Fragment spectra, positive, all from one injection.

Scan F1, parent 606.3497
	(119.0850; 147) C9H11+
	(121.1000; 151) C9H13+
	(133.0995; 328)
	(147.1155; 246) C11H15+
	(159.1168; 297) C12H15+
	(173.1333; 258)
	(229.1964; 678)
	(230.1968; 146)
	(289.2134; 312)
	(349.2358; 201) C21H33O4+
	(409.2610; 152) C26H35NO3+•
	(469.2800; 286) C25H41O8+ loss of C4H11NO4
	(489.2808; 151) C28H41O7+ loss of CH11NO5
	(529.3025; 1000) C27H45O10+ loss of C2H7NO2
	(530.3093; 171) C27H46O10+•
	(603.4083; 529)
	(604.4026; 121)
	(606.3466; 296) C29H52NO12+ (precursor)
Interpretation: Tentative composition C29H52NO12+. This scan alone may not settle the call. (p = 0.67). RT = 6.1 min

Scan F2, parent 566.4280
	(86.0944; 250)
	(89.0612; 262)
	(133.0853; 547)
	(177.1114; 125)
	(199.1303; 150)
	(199.1781; 389)
	(200.1818; 130)
	(225.1856; 178) C14H25O2+
	(227.1759; 1000) C12H23N2O2+
	(228.1799; 221)
	(265.1624; 137)
	(295.2387; 130) C17H31N2O2+
	(340.2617; 547)
	(453.3420; 456) C24H45N4O4+ loss of C6H11NO
	(454.3531; 139)
	(506.3468; 162) C27H46N4O5+•
	(538.4385; 141)
	(566.4299; 804) C30H56N5O5+ (precursor)
Interpretation: Tentative composition C30H56N5O5+. Class: Carboxylic acids and derivatives. (p = 0.61). RT = 6.1 min.
Chance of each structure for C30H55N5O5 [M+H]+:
CC(C)CC1NC(=O)C(CC(C)C)NC(=O)C(CC(C)C)NC(=O)C(CC(C)C)NC(=O)C(CC(C)C)NC1=O, p=19%
Viscumamide, CCC(C)C1NC(=O)C(CC(C)C)NC(=O)C(C(C)CC)NC(=O)C(CC(C)C)NC(=O)C(CC(C)C)NC1=O, p=11%
Clavatustide C, CCC(C)C1NC(=O)C(CC(C)C)NC(=O)C(CC(C)C)NC(=O)C(CC(C)C)NC(=O)C(C(C)CC)NC1=O, p=10%
Cyclo-(L-Ile-Leu-Leu-Leu-Leu), CCC(C)C1NC(=O)C(CC(C)C)NC(=O)C(CC(C)C)NC(=O)C(CC(C)C)NC(=O)C(CC(C)C)NC1=O, p=9%
other, p=51%

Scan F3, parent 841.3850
	(95.0859; 44) C7H11+
	(121.1017; 57) C9H13+
	(133.0850; 55)
	(133.0994; 59)
	(279.2126; 221) C10H27N6O3+
	(280.2135; 71)
	(339.2331; 114)
	(459.2772; 48)
	(503.2954; 46)
	(661.3339; 69)
	(721.3470; 84)
	(779.3723; 59)
	(780.3853; 56)
	(781.3623; 174) C39H50N8NaO8+ loss of C2H4O2
	(782.3666; 63)
	(837.4305; 82)
	(839.4156; 351)
	(841.3825; 1000) C41H54N8NaO10+ (precursor)
Interpretation: Tentative composition C41H54N8NaO10+. This scan alone may not settle the call. (p = 0.74). RT = 6.1 min

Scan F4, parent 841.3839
	(119.0834; 46)
	(133.0883; 45)
	(143.0855; 44) C11H11+
	(201.1637; 45) C15H21+
	(279.2117; 158)
	(280.2132; 42)
	(339.2333; 49)
	(460.2803; 44)
	(541.2791; 54)
	(661.3207; 78) C35H42N8NaO4+ loss of C6H12O6
	(719.3542; 43)
	(721.3427; 138)
	(760.3864; 50)
	(781.3621; 224) C39H50N8NaO8+ loss of C2H4O2
	(782.3708; 86)
	(837.4246; 60)
	(839.4047; 337)
	(841.3843; 1000) C41H54N8NaO10+ (precursor)
Interpretation: Tentative composition C41H54N8NaO10+. This scan alone may not settle the call. (p = 0.71). RT = 6.1 min

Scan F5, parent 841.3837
	(89.0559; 60)
	(131.0860; 54) C10H11+
	(185.1333; 48) C14H17+
	(279.2120; 91) C10H27N6O3+
	(280.2143; 70)
	(291.2381; 54) C13H31N4O3+
	(339.2319; 53) C23H31O2+
	(541.2829; 61)
	(601.3168; 49)
	(659.3365; 50)
	(721.3427; 96)
	(722.3470; 52)
	(779.3876; 129) C40H52N8NaO7+ loss of CH2O3
	(781.3615; 252) C39H50N8NaO8+ loss of C2H4O2
	(782.3622; 130) C40H51N6NaO9+•
	(839.4105; 375)
	(839.4761; 83)
	(841.3862; 1000) C41H54N8NaO10+ (precursor)
Interpretation: Tentative composition C41H54N8NaO10+. This scan alone may not settle the call. (p = 0.73). RT = 6.2 min

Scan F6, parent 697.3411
	(89.0587; 94) C4H9O2+
	(133.0988; 45)
	(147.1142; 43)
	(177.1112; 51)
	(221.1373; 44) C10H21O5+
	(455.2794; 44)
	(457.2542; 86) C25H38NaO6+
	(517.2788; 120) C27H42NaO8+ loss of C6H12O6
	(577.2996; 101)
	(578.3027; 41)
	(635.3371; 49) C32H52NaO11+ loss of CH2O3
	(637.3157; 140) C31H50NaO12+ loss of C2H4O2
	(638.3216; 63)
	(694.7773; 103)
	(695.1002; 77)
	(695.3652; 406)
	(695.4415; 60)
	(697.3417; 1000) C33H54NaO14+ (precursor)
Interpretation: Tentative composition C33H54NaO14+. This scan alone may not settle the call. (p = 0.78). RT = 6.2 min

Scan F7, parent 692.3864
	(89.0580; 646)
	(133.0854; 446) C6H13O3+
	(145.1021; 396)
	(161.1346; 460)
	(177.1118; 529)
	(199.1470; 368) C15H19+
	(201.1607; 316)
	(221.1392; 330) C10H21O5+
	(255.2088; 643) C19H27+
	(291.2280; 496)
	(375.2518; 327) C23H35O4+
	(615.3323; 1000) C31H51O12+ loss of C2H7NO2
	(616.3405; 554) C31H52O12+•
	(635.3383; 485)
	(637.3179; 584)
	(689.4355; 427)
	(690.4373; 504)
	(692.3865; 584) C33H58NO14+ (precursor)
Interpretation: Tentative composition C33H58NO14+. This scan alone may not settle the call. (p = 0.80). RT = 6.2 min

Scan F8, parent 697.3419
	(89.0596; 82) C4H9O2+
	(133.0853; 145) C6H13O3+
	(177.1122; 58)
	(276.1557; 32)
	(457.2565; 38) C25H38NaO6+
	(517.2769; 61) C27H42NaO8+ loss of C6H12O6
	(575.3151; 45) C30H48NaO9+ loss of C3H6O5
	(577.3019; 76) C31H45O10+ loss of C2H9NaO4
	(578.3080; 29)
	(635.3455; 44)
	(637.3207; 116)
	(638.3278; 35)
	(694.7778; 96)
	(695.1116; 84)
	(695.3616; 272)
	(695.4433; 35)
	(695.7756; 28)
	(697.3411; 1000) C33H54NaO14+ (precursor)
Interpretation: Tentative composition C33H54NaO14+. This scan alone may not settle the call. (p = 0.78). RT = 6.2 min

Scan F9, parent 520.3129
	(89.0581; 122)
	(121.0623; 65)
	(133.0950; 79)
	(147.1174; 191) C11H15+
	(161.1314; 63) C12H17+
	(177.1105; 65)
	(203.1795; 1000) C15H23+
	(204.1821; 141)
	(243.2093; 52) C18H27+
	(244.2132; 60)
	(343.2231; 57)
	(381.2623; 70) C22H37O5+ loss of C3H9NO5
	(383.2437; 59) C21H35O6+ loss of C4H11NO4
	(403.2430; 50)
	(441.2849; 60) C24H41O7+ loss of CH5NO3
	(443.2657; 547) C23H39O8+ loss of C2H7NO2
	(444.2652; 83)
	(518.2940; 49)
Interpretation: Tentative composition C25H46NO10+. (p = 0.70). RT = 6.2 min

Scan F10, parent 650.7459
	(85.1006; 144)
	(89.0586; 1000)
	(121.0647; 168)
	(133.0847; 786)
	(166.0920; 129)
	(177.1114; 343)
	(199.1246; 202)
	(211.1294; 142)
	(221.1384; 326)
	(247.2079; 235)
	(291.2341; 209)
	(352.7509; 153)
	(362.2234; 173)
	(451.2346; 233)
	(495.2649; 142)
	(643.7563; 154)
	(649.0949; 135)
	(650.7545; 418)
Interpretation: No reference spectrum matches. Formula: undetermined. By mass alone: 89.0586 C4H9O2+, 85.1006 C6H13+. Commonly read as 89.0586 (polyethylene glycol unit), though other structures fit. RT = 6.2 min

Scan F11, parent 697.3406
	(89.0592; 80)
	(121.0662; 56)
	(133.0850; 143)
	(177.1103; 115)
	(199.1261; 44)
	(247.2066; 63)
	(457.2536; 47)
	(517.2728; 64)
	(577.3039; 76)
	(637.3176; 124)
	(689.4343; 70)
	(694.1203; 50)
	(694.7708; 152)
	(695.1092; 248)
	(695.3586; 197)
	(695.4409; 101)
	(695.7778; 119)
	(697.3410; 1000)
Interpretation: Tentative composition C33H54NaO14+. This scan alone may not settle the call. RT = 6.2 min

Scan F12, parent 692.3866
	(87.0423; 162)
	(89.0588; 601) C4H9O2+
	(133.0866; 1000) C6H13O3+
	(177.1126; 510)
	(199.1238; 154)
	(210.1164; 184)
	(221.1408; 234) C13H19NO2+•
	(243.1510; 188)
	(247.2040; 252) C17H27O+
	(255.2109; 388) C19H27+
	(291.2361; 202)
	(375.2560; 191) C26H33NO+•
	(517.2823; 178) C22H45O13+ loss of C11H13NO
	(555.3101; 216)
	(615.3354; 552) C31H51O12+ loss of C2H7NO2
	(616.3400; 226)
	(687.7806; 238)
	(692.3850; 306) C33H58NO14+ (precursor)
Interpretation: Tentative composition C33H58NO14+. (p = 0.65). RT = 6.2 min

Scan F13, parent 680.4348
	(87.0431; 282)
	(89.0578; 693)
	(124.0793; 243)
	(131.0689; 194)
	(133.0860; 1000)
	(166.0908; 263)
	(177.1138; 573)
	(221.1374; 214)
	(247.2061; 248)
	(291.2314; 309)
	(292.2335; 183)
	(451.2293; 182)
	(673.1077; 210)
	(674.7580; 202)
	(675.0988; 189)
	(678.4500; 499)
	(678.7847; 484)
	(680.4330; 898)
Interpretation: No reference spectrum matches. Formula: undetermined. By mass alone: 133.0860 C6H13O3+, 87.0431 C4H7O2+. Commonly read as 133.0860 (polyethylene glycol unit), though other structures fit. RT = 6.2 min

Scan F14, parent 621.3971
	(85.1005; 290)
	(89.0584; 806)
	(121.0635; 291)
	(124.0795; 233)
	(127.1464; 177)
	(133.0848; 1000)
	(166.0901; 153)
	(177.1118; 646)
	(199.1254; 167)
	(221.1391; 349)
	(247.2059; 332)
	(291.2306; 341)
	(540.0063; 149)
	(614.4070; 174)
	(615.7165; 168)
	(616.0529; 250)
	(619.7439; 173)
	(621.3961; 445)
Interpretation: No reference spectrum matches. Formula: undetermined. By mass alone: 85.1005 C6H13+. RT = 6.2 min

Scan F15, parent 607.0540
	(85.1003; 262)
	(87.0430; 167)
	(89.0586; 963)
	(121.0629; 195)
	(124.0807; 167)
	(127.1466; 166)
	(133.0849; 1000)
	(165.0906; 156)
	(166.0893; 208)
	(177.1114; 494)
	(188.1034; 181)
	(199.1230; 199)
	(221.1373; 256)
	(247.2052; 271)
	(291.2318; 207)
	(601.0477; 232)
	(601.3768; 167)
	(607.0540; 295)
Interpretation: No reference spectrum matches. Formula: undetermined. By mass alone: 89.0586 C4H9O2+, 87.0430 C4H7O2+, 85.1003 C6H13+. Commonly read as 89.0586 (polyethylene glycol unit), though other structures fit. RT = 6.3 min

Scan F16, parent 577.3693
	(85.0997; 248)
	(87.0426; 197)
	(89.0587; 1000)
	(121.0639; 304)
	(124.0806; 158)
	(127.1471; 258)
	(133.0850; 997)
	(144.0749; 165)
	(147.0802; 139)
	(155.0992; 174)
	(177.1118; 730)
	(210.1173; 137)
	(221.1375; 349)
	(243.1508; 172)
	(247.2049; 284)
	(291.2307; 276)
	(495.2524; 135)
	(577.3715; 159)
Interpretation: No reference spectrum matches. Formula: undetermined. By mass alone: 127.1471 C9H19+, 89.0587 C4H9O2+. Commonly read as 89.0587 (polyethylene glycol unit), though other structures fit. RT = 6.3 min

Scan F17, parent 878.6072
	(89.0592; 84) C4H9O2+
	(133.0852; 119) C6H13O3+
	(177.1114; 64)
	(227.2004; 996) C14H27O2+
	(228.2031; 156)
	(291.2311; 24)
	(861.5775; 62) C42H85O17+ loss of NH3
	(862.5867; 23)
	(876.5731; 117)
	(877.0734; 103)
	(878.6059; 1000) C42H88NO17+ (precursor)
Interpretation: Likely CCCCCCCCCCCC(=O)OCCOCCOCCOCCOCCOCCOCCOCCOCCOCCOCCOCCOCCOCCOCCO or a close isomer (C42H84O17, [M+NH4]+). (p = 0.75). RT = 6.3 min.
Chance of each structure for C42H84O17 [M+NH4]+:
CCCCCCCCCCCC(=O)OCCOCCOCCOCCOCCOCCOCCOCCOCCOCCOCCOCCOCCOCCOCCO, p=75%
other, p=25%

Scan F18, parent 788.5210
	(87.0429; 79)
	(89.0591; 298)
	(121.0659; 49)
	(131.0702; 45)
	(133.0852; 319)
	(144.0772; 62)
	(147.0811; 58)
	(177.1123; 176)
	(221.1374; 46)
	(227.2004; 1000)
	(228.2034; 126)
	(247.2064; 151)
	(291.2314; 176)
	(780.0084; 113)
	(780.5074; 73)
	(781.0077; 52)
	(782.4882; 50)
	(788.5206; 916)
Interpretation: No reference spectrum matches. Formula: undetermined. By mass alone: 89.0591 C4H9O2+, 87.0429 C4H7O2+. Commonly read as 89.0591 (polyethylene glycol unit), though other structures fit. RT = 6.3 min

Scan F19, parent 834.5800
	(89.0588; 64) C4H9O2+
	(133.0850; 96) C6H13O3+
	(177.1117; 44)
	(227.2005; 984) C14H27O2+
	(228.2041; 145)
	(817.5547; 53) C40H81O16+ loss of NH3
	(818.5585; 30)
	(832.5455; 63)
	(833.0514; 60)
	(834.5795; 1000) C40H84NO16+ (precursor)
Interpretation: Likely CCCCCCCCCCCC(=O)OCCOCCOCCOCCOCCOCCOCCOCCOCCOCCOCCOCCOCCOCCO or a close isomer (C40H80O16, [M+NH4]+). (p = 0.76). RT = 6.3 min.
Chance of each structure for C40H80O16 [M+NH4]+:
CCCCCCCCCCCC(=O)OCCOCCOCCOCCOCCOCCOCCOCCOCCOCCOCCOCCOCCOCCO, p=76%
other, p=24%

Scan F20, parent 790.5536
	(89.0589; 87) C4H9O2+
	(133.0849; 111) C6H13O3+
	(177.1120; 46)
	(227.2005; 1000) C14H27O2+
	(228.2043; 152)
	(773.5288; 49) C38H77O15+ loss of NH3
	(774.5311; 22)
	(788.5206; 67)
	(789.0227; 72)
	(790.5535; 574) C38H80NO15+ (precursor)
Interpretation: Likely CCCCCCCCCCCC(=O)OCCOCCOCCOCCOCCOCCOCCOCCOCCOCCOCCOCCOCCO or a close isomer (C38H76O15, [M+NH4]+). Class: Fatty Acyls. (p = 0.74). RT = 6.3 min.
Chance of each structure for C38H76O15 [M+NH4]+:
CCCCCCCCCCCC(=O)OCCOCCOCCOCCOCCOCCOCCOCCOCCOCCOCCOCCOCCO, p=74%
other, p=26%

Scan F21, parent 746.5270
	(89.0588; 68) C4H9O2+
	(133.0850; 85) C6H13O3+
	(177.1117; 31)
	(227.2007; 1000) C14H27O2+
	(228.2040; 145)
	(729.4990; 69) C36H73O14+ loss of NH3
	(730.5037; 31)
	(744.4938; 33)
	(744.9961; 31)
	(746.5270; 626) C36H76NO14+ (precursor)
Interpretation: Likely CCCCCCCCCCCC(=O)OCCOCCOCCOCCOCCOCCOCCOCCOCCOCCOCCOCCO or a close isomer (C36H72O14, [M+NH4]+). (p = 0.72). RT = 6.3 min.
Chance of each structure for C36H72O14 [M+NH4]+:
CCCCCCCCCCCC(=O)OCCOCCOCCOCCOCCOCCOCCOCCOCCOCCOCCOCCO, p=72%
other, p=28%

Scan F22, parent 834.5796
	(89.0585; 70) C4H9O2+
	(133.0853; 99) C6H13O3+
	(177.1118; 39)
	(227.2006; 1000) C14H27O2+
	(228.2041; 140)
	(817.5484; 33)
	(832.5497; 21)
	(834.5797; 604) C40H84NO16+ (precursor)
Interpretation: Likely CCCCCCCCCCCC(=O)OCCOCCOCCOCCOCCOCCOCCOCCOCCOCCOCCOCCOCCOCCO or a close isomer (C40H80O16, [M+NH4]+). Class: Fatty Acyls. (p = 0.76). RT = 6.3 min.
Chance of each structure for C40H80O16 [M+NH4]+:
CCCCCCCCCCCC(=O)OCCOCCOCCOCCOCCOCCOCCOCCOCCOCCOCCOCCOCCOCCO, p=76%
other, p=24%

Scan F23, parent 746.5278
	(89.0588; 60) C4H9O2+
	(133.0855; 75) C6H13O3+
	(177.1119; 30)
	(227.2007; 1000) C14H27O2+
	(228.2041; 146)
	(729.5019; 98) C36H73O14+ loss of NH3
	(730.5051; 37)
	(744.4951; 21)
	(744.9951; 21)
	(746.5276; 871) C36H76NO14+ (precursor)
Interpretation: Likely CCCCCCCCCCCC(=O)OCCOCCOCCOCCOCCOCCOCCOCCOCCOCCOCCOCCO or a close isomer (C36H72O14, [M+NH4]+). (p = 0.72). RT = 6.3 min.
Chance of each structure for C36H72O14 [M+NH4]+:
CCCCCCCCCCCC(=O)OCCOCCOCCOCCOCCOCCOCCOCCOCCOCCOCCOCCO, p=72%
other, p=28%

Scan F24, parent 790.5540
	(89.0591; 60) C4H9O2+
	(133.0856; 71) C6H13O3+
	(177.1120; 37)
	(227.2008; 1000) C14H27O2+
	(228.2040; 132)
	(773.5288; 49) C38H77O15+ loss of NH3
	(774.5320; 25)
	(790.5535; 613) C38H80NO15+ (precursor)
Interpretation: Likely CCCCCCCCCCCC(=O)OCCOCCOCCOCCOCCOCCOCCOCCOCCOCCOCCOCCOCCO or a close isomer (C38H76O15, [M+NH4]+). Class: Fatty Acyls. (p = 0.74). RT = 6.3 min.
Chance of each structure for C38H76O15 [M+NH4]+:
CCCCCCCCCCCC(=O)OCCOCCOCCOCCOCCOCCOCCOCCOCCOCCOCCOCCOCCO, p=74%
other, p=26%

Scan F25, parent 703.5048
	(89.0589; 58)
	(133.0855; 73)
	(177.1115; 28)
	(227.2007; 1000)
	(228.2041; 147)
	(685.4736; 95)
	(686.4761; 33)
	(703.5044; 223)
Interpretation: Tentative composition C34H72NO13+. What was isolated is the M+1 isotope of that ion. (p = 0.65). RT = 6.3 min

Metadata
Organism: Homo sapiens
MS platform: maXis
Preparation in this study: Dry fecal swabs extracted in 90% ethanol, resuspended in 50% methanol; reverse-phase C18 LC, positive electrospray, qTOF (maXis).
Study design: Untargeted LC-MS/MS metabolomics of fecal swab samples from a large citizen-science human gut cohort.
This injection: extract: 90% ethanol, resuspended in 50% methanol; material: feces
Title: AmericanGut3K dataset
Keywords: Fecal
